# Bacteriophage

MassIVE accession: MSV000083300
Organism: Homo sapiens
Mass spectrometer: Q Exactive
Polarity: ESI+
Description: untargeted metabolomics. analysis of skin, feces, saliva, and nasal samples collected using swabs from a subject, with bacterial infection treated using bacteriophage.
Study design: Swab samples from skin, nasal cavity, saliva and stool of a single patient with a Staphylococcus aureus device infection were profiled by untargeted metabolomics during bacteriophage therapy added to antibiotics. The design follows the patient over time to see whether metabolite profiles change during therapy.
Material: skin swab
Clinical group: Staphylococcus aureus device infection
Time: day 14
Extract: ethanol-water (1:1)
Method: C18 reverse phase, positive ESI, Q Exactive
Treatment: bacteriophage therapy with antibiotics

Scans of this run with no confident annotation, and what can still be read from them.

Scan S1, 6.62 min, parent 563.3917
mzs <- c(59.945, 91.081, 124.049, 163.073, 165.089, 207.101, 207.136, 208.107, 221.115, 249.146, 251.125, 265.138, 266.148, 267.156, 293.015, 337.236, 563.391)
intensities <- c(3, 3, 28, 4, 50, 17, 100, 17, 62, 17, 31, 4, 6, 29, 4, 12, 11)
Tentative composition C28H55N2O9+. This ion alone may not settle the call.

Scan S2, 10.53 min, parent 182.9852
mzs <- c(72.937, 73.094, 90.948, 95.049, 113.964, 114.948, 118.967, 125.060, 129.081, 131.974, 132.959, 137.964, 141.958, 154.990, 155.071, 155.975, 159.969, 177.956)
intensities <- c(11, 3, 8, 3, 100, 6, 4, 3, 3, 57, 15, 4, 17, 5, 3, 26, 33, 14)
Reads as inorganic or metal-containing ion. Estimated probability 0.80.

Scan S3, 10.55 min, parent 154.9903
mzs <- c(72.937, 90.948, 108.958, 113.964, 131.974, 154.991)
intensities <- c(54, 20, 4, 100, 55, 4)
Reads as inorganic or metal-containing ion. Estimated probability 0.80.

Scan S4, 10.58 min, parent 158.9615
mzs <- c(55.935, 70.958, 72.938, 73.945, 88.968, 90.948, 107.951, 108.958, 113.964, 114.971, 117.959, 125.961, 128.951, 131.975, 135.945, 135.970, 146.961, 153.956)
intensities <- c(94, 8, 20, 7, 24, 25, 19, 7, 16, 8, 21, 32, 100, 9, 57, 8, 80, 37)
Reads as inorganic or metal-containing ion. Estimated probability 0.80.

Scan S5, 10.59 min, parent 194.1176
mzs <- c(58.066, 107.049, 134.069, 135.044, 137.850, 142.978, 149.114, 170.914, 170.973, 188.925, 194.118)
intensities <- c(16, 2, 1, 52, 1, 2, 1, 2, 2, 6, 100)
Tentatively (4-carboxyphenyl)methyl-trimethylazanium, C[N+](C)(C)Cc1ccc(C(=O)O)cc1 or a related isomer (C11H16NO2, [M]+). Estimated probability 0.52.
Annotated peaks: 58.066 = C3H8N+ | 135.044 = C8H7O2+ (C3H9N lost) | 194.118 = precursor
Candidates for C11H16NO2 [M]+, with the chance of each: (4-carboxyphenyl)methyl-trimethylazanium, C[N+](C)(C)Cc1ccc(C(=O)O)cc1, p=0.34 | (3-carboxyphenyl)methyl-trimethylazanium, C[N+](C)(C)Cc1cccc(C(=O)O)c1, p=0.06 | not listed, p=0.60

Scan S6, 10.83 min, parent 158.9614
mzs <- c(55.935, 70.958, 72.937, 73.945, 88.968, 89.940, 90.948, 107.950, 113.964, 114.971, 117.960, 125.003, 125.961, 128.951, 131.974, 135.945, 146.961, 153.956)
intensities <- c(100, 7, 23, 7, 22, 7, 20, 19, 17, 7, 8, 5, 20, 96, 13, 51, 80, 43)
Reads as inorganic or metal-containing ion. Estimated probability 0.80.

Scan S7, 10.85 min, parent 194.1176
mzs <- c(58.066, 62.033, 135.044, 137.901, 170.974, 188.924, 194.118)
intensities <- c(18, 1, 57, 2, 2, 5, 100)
Tentatively (4-carboxyphenyl)methyl-trimethylazanium, C[N+](C)(C)Cc1ccc(C(=O)O)cc1 or a related isomer (C11H16NO2, [M]+). Estimated probability 0.52.
Annotated peaks: 58.066 = C3H8N+ | 135.044 = C8H7O2+ (C3H9N lost) | 194.118 = precursor
Candidates for C11H16NO2 [M]+, with the chance of each: (4-carboxyphenyl)methyl-trimethylazanium, C[N+](C)(C)Cc1ccc(C(=O)O)cc1, p=0.34 | (3-carboxyphenyl)methyl-trimethylazanium, C[N+](C)(C)Cc1cccc(C(=O)O)c1, p=0.06 | not listed, p=0.60
